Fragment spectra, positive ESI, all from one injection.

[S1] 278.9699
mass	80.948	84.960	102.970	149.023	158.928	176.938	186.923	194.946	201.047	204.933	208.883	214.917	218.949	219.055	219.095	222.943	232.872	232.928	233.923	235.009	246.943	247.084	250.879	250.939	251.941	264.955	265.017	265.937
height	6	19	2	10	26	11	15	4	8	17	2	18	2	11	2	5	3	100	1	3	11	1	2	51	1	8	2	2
Likely inorganic or metal-containing ion. Confidence 0.80. It comes off at 732 s.

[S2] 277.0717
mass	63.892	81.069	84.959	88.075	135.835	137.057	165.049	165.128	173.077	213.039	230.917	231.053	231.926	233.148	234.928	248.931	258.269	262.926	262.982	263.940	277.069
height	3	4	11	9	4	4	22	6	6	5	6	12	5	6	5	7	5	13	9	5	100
No formula scored well. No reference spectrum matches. It comes off at 732 s.

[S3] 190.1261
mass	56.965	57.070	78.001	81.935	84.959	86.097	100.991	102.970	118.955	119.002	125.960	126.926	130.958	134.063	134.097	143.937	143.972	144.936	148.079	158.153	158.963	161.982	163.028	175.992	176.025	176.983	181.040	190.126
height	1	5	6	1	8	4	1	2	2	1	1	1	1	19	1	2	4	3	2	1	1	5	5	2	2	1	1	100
label	-	C4H9+ (loss of C5H11NOS)	CH4NOS+ (loss of C8H16)	-	-	C5H12N+ (loss of C4H8OS)	-	-	-	-	-	-	-	C5H12NOS+ (loss of C4H8)	-	-	-	-	C6H14NOS+ (loss of C3H6)	C9H20NO+ (loss of S)	-	-	-	-	-	-	-	C9H20NOS+ precursor
Ion formula probably C9H20NOS+. Confidence 0.82. It comes off at 732 s.

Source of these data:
Organism or sample type: Mus musculus
Instrument: Q Exactive HF
Material: pancreatic islets
Study: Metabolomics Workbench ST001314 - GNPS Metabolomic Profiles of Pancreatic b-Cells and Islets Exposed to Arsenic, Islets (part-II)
